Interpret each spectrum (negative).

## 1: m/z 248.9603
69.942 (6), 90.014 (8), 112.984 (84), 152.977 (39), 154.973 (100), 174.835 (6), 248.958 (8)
Reads as inorganic or metal-containing ion. Confidence 0.80. Eluted at 18.8 min. CE 21.5.

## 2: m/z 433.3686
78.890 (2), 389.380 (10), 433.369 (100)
C28H49O3-; most likely C28H50O3 as [M-H]-. No structure assigned. A better scan would help confirm this. Confidence 0.70. Eluted at 18.7 min. CE 21.5.
Peak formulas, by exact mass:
- 433.369 = precursor
- 389.380 = C27H49O- (loss of CO2)

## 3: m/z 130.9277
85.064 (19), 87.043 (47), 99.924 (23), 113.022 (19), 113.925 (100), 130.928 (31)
Reads as inorganic or metal-containing ion. Confidence 0.80. The spectrum may be mixed. Eluted at 18.8 min. CE 21.5.

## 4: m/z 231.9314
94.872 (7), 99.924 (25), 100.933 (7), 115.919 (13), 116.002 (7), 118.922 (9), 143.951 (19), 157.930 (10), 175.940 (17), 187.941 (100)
Reads as inorganic or metal-containing ion. Confidence 0.80. Eluted at 18.8 min. CE 21.5.

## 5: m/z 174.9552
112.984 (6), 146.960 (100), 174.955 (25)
Tentative composition C4ClN2O4-. Confidence 0.63. Eluted at 18.7 min. CE 21.5.
Chance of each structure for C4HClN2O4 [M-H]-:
- 1-chloro-1,3-diazinane-2,4,5,6-tetrone, O=C1NC(=O)N(Cl)C(=O)C1=O 13%
- O=C1NC(=O)C(=O)N(Cl)C1=O (in silico) 9%
- not listed 78%
Peak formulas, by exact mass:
- 174.955 = precursor
- 146.960 = C3ClN2O3- (loss of CO)

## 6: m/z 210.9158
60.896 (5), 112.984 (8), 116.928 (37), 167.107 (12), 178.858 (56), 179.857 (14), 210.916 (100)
Reads as inorganic or metal-containing ion. Confidence 0.80. Eluted at 18.8 min. CE 21.5.

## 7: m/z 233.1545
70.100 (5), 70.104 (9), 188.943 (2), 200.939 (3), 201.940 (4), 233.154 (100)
Reads as inorganic or metal-containing ion. A better scan would help confirm this. Confidence 0.78. Eluted at 18.8 min. CE 21.5.

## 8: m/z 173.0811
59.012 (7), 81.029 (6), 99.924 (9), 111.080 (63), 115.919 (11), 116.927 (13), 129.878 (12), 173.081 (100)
Reads as inorganic or metal-containing ion. A better scan would help confirm this. Confidence 0.78. Eluted at 18.8 min. CE 21.5.

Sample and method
Organism or sample type: Solanum lycopersicum
Acquired on: Thermo Q Exactive Plus Orbitrap
Method: C30 reversed phase, negative mode
Strain: Moneymaker
Material: roots
Treatment: hypoxia (48 h waterlogging)
Extract: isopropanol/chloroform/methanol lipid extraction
Sample metadata: chromatography: Reversed phase; Thermo Accucore C30 (150 x 2.1mm,2.6um)
Dataset: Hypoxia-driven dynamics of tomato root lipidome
